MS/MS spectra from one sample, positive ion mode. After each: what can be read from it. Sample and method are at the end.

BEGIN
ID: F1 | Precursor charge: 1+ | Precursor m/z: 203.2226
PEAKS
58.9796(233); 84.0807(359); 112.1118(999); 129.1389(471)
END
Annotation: C10H27N4+; most likely C10H26N4 as [M+H]+. No structure assigned. Some main peaks are unassigned, so the spectrum may be mixed. RT = 12.9 min CE 50.

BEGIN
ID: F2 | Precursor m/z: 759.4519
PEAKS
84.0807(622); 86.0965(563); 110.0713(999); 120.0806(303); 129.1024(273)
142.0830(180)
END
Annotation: By mass alone: 129.1024 C6H13N2O+, 120.0806 C8H10N+, 110.0713 C5H8N3+, 86.0965 C5H12N+, 84.0807 C5H10N+. Possible markers: 120.0806 (phenylalanine immonium), 110.0713 (histidine immonium), 86.0965 (leucine or isoleucine immonium). Formula: undetermined. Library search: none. The spectrum may be mixed. RT = 12.9 min CE 50.

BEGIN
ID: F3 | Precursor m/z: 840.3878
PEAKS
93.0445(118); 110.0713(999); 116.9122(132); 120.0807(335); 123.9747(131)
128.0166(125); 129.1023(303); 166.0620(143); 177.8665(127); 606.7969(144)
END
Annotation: By mass alone: 129.1023 C6H13N2O+, 120.0807 C8H10N+, 110.0713 C5H8N3+, 93.0445 C5H5N2+. Possible markers: 120.0807 (phenylalanine immonium), 110.0713 (histidine immonium). Formula: undetermined. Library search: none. The spectrum may be mixed. RT = 12.9 min CE 50.

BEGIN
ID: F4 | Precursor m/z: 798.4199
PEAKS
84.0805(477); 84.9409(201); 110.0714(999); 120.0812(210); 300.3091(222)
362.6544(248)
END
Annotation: By mass alone: 110.0714 C5H8N3+, 84.0805 C5H10N+. Possible markers: 110.0714 (histidine immonium), 84.0805 (lysine or pipecolate immonium). Formula: undetermined. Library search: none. RT = 13.0 min CE 50.

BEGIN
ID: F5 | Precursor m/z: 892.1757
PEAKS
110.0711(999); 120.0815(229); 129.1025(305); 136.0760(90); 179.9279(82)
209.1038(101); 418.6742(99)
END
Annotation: By mass alone: 129.1025 C6H13N2O+, 110.0711 C5H8N3+. Possible markers: 110.0711 (histidine immonium). Formula: undetermined. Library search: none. The spectrum may be mixed. RT = 13.0 min CE 50.

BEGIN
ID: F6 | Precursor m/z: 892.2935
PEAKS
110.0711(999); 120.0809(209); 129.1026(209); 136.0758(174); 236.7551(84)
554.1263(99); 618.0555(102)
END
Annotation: By mass alone: 136.0758 C8H10NO+, 120.0809 C8H10N+, 110.0711 C5H8N3+. Possible markers: 136.0758 (tyrosine immonium), 120.0809 (phenylalanine immonium), 110.0711 (histidine immonium). Formula: undetermined. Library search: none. The spectrum may be mixed. RT = 13.0 min CE 50.

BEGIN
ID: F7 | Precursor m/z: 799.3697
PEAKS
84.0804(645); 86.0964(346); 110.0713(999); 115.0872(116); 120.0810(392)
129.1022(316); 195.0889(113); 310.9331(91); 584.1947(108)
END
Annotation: By mass alone: 129.1022 C6H13N2O+, 120.0810 C8H10N+, 110.0713 C5H8N3+, 86.0964 C5H12N+, 84.0804 C5H10N+. Possible markers: 120.0810 (phenylalanine immonium), 110.0713 (histidine immonium), 86.0964 (leucine or isoleucine immonium). Formula: undetermined. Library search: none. The spectrum may be mixed. RT = 13.0 min CE 50.

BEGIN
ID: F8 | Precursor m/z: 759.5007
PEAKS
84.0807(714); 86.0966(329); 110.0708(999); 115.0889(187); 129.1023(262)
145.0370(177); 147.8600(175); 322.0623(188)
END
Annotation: By mass alone: 129.1023 C6H13N2O+, 110.0708 C5H8N3+, 86.0966 C5H12N+, 84.0807 C5H10N+. Possible markers: 110.0708 (histidine immonium), 86.0966 (leucine or isoleucine immonium), 84.0807 (lysine or pipecolate immonium). Formula: undetermined. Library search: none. RT = 13.0 min CE 50.

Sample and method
Organism: Homo sapiens (uninfected)
Mass spectrometer: Thermo Orbitrap Exploris 240
Time: 8 h
Dose: 41 µM
Material: red blood cells
Health: uninfected
This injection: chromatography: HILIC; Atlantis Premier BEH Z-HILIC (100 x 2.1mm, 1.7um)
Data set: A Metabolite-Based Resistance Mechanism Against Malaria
